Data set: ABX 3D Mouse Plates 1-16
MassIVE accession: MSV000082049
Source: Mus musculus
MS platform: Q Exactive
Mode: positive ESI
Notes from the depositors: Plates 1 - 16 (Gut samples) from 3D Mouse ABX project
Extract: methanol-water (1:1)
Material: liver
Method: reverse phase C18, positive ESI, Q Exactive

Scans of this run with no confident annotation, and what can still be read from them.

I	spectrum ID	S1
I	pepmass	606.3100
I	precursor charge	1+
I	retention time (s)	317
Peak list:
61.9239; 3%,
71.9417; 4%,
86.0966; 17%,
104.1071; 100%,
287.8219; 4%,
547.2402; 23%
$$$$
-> Ranked ion formulas (unconfirmed): C28H48NO13+ (77% of fragment height). Fragments with one fitting formula: 104.1071 C5H14NO+, 86.0966 C5H12N+. Commonly read as 104.1071 (choline), 86.0966 (leucine or isoleucine immonium), though other structures fit.

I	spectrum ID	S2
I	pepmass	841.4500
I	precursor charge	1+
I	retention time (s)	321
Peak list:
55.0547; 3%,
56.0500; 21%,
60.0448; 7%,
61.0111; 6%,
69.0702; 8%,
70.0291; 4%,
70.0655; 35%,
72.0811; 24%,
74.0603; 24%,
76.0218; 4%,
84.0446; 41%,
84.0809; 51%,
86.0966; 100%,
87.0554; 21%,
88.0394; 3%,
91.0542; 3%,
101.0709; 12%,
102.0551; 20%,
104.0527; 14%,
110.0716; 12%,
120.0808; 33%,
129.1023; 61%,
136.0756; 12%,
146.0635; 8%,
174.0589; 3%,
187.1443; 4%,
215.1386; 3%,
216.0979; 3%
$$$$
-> Fragments with one fitting formula: 129.1023 C6H13N2O+, 86.0966 C5H12N+, 84.0809 C5H10N+, 84.0446 C4H6NO+, 70.0655 C4H8N+. Commonly read as 86.0966 (leucine or isoleucine immonium), 84.0809 (lysine or pipecolate immonium), 84.0446 (glutamate or glutamine fragment), though other structures fit.

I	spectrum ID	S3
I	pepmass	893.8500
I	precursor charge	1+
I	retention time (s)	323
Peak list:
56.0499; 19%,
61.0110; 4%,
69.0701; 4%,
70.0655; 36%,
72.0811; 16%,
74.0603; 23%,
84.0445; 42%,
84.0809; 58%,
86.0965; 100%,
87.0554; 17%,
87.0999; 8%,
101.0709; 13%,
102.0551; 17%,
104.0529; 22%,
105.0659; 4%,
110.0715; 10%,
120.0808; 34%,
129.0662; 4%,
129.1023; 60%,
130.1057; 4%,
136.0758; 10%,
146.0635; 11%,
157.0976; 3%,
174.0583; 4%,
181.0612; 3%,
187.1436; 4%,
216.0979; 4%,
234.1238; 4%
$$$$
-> Fragments with one fitting formula: 129.1023 C6H13N2O+, 86.0965 C5H12N+, 84.0809 C5H10N+, 84.0445 C4H6NO+, 70.0655 C4H8N+. Commonly read as 86.0965 (leucine or isoleucine immonium), 84.0809 (lysine or pipecolate immonium), 84.0445 (glutamate or glutamine fragment), though other structures fit.

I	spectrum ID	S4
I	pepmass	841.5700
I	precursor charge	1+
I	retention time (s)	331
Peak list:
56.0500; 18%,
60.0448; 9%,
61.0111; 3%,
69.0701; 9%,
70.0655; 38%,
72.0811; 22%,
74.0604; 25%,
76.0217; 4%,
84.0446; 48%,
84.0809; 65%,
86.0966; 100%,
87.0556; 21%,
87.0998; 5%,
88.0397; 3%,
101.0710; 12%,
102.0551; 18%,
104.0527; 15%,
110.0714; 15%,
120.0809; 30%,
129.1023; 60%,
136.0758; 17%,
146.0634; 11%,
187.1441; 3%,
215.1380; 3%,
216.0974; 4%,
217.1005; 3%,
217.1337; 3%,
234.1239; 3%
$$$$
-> Fragments with one fitting formula: 129.1023 C6H13N2O+, 86.0966 C5H12N+, 84.0809 C5H10N+, 84.0446 C4H6NO+, 70.0655 C4H8N+. Commonly read as 86.0966 (leucine or isoleucine immonium), 84.0809 (lysine or pipecolate immonium), 84.0446 (glutamate or glutamine fragment), though other structures fit.

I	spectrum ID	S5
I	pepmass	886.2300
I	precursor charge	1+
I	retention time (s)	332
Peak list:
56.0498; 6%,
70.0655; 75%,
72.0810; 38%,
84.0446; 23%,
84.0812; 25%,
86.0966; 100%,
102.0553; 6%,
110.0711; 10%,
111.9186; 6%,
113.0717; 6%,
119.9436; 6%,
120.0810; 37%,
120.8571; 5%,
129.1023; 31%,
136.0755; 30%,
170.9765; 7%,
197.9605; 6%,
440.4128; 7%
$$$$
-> Fragments with one fitting formula: 129.1023 C6H13N2O+, 120.0810 C8H10N+, 86.0966 C5H12N+, 72.0810 C4H10N+, 70.0655 C4H8N+. Commonly read as 120.0810 (phenylalanine immonium), 86.0966 (leucine or isoleucine immonium), 70.0655 (proline immonium), though other structures fit.

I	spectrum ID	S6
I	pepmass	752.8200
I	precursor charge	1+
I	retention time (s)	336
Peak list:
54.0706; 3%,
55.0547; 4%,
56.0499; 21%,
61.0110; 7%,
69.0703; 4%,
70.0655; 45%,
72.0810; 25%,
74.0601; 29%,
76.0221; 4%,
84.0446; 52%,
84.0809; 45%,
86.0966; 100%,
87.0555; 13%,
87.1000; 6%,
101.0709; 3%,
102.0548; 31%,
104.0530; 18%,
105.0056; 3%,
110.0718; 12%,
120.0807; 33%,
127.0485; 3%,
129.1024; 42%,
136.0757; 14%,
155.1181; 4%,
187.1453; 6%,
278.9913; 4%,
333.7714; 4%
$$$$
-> Fragments with one fitting formula: 129.1024 C6H13N2O+, 86.0966 C5H12N+, 84.0809 C5H10N+, 84.0446 C4H6NO+, 70.0655 C4H8N+. Commonly read as 86.0966 (leucine or isoleucine immonium), 84.0809 (lysine or pipecolate immonium), 84.0446 (glutamate or glutamine fragment), though other structures fit.

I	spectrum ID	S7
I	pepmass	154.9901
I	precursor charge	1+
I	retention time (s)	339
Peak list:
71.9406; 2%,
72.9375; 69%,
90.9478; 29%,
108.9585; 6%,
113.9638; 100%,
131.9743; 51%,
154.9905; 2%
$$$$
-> Likely inorganic or metal-containing ion.

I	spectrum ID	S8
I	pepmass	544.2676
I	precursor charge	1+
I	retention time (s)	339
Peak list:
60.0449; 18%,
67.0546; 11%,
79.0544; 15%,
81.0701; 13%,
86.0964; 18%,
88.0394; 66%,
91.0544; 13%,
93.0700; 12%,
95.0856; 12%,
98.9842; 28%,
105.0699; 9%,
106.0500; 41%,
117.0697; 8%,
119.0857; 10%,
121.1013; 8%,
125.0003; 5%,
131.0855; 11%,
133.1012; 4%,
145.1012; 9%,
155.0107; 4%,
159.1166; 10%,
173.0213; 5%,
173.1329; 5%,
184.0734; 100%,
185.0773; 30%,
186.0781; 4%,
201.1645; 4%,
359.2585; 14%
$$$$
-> Probably LPS 20:5, C26H42NO9P, as [M+H]+.

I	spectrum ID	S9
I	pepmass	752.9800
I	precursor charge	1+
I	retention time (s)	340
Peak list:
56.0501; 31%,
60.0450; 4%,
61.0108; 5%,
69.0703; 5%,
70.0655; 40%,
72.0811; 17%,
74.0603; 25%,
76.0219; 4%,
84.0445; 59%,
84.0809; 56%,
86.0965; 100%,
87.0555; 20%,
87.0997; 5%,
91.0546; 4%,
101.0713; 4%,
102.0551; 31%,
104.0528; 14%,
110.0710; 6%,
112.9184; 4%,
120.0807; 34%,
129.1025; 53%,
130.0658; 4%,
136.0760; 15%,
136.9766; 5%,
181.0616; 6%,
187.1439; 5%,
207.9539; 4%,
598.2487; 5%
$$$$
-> Fragments with one fitting formula: 129.1025 C6H13N2O+, 86.0965 C5H12N+, 84.0809 C5H10N+, 84.0445 C4H6NO+, 70.0655 C4H8N+. Commonly read as 86.0965 (leucine or isoleucine immonium), 84.0809 (lysine or pipecolate immonium), 84.0445 (glutamate or glutamine fragment), though other structures fit.

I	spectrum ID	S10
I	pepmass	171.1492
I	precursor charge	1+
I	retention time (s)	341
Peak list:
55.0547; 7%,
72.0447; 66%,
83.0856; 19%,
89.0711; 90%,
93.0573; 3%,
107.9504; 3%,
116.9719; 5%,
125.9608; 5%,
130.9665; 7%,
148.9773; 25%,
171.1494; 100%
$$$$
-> Main product ions: 89.0711 C3H9N2O+, 83.0856 C6H11+, 72.0447 C3H6NO+. [M+H]+ of C9H18N2O; best candidate, uncertain: 3-Cyclohexyl-1,1-dimethylurea, CN(C)C(=O)NC1CCCCC1.
Structure candidates for C9H18N2O [M+H]+, most likely first: 3-Cyclohexyl-1,1-dimethylurea, CN(C)C(=O)NC1CCCCC1: 0.58; none of these: 0.42

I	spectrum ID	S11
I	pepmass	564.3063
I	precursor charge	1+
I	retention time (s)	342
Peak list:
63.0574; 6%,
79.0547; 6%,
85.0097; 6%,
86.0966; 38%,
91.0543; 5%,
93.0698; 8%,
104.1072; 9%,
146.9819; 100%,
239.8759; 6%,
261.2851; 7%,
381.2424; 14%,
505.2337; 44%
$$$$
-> Ranked ion formulas (unconfirmed): C28H48NNaO7P+ (79% of fragment height). Top candidate: [M+Na]+ of C28H48NO7P. If C28H48NNaO7P+: fragments: 505.2337 C25H39NaO7P+, 381.2424 C25H33O3+, 146.9819 C2H5NaO4P+, 86.0966 C5H12N+. Losses from the precursor: C3H9N to 505.2337.

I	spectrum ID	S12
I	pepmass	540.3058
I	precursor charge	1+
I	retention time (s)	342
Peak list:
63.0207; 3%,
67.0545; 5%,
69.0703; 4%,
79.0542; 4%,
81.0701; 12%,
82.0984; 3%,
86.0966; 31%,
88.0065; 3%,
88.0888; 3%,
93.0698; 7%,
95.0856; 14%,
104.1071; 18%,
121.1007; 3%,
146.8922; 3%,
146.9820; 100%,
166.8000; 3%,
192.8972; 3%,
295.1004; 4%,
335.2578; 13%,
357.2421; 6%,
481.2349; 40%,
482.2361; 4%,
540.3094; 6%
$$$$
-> Tentatively the lipid LPC 18:3 (C26H48NO7P, [M+Na]+).

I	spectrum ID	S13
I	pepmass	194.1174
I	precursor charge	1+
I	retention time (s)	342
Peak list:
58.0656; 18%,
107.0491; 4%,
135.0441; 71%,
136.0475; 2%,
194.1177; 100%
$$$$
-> [M]+ of C11H16NO2; best candidate, uncertain: (4-carboxyphenyl)methyl-trimethylazanium, C[N+](C)(C)Cc1ccc(C(=O)O)cc1.
Structure candidates for C11H16NO2 [M]+, most likely first: (4-carboxyphenyl)methyl-trimethylazanium, C[N+](C)(C)Cc1ccc(C(=O)O)cc1: 0.58; (3-carboxyphenyl)methyl-trimethylazanium, C[N+](C)(C)Cc1cccc(C(=O)O)c1: 0.06; none of these: 0.36

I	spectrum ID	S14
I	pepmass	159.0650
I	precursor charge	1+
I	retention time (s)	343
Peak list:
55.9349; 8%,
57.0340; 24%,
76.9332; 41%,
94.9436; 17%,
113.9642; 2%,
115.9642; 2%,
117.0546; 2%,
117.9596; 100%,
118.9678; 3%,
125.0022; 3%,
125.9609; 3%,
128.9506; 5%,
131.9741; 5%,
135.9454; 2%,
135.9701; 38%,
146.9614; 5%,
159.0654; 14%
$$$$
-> Likely inorganic or metal-containing ion.

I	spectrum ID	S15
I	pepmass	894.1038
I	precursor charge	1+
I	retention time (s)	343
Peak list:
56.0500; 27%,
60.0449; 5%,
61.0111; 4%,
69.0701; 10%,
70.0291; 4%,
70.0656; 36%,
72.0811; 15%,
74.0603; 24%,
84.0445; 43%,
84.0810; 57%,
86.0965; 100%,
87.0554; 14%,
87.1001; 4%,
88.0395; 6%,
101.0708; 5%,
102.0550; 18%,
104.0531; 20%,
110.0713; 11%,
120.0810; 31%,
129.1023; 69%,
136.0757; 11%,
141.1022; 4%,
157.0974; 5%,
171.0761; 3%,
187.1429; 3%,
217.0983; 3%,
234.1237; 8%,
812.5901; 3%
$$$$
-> Fragments with one fitting formula: 129.1023 C6H13N2O+, 86.0965 C5H12N+, 84.0810 C5H10N+, 84.0445 C4H6NO+, 70.0656 C4H8N+. Commonly read as 86.0965 (leucine or isoleucine immonium), 84.0810 (lysine or pipecolate immonium), 84.0445 (glutamate or glutamine fragment), though other structures fit.
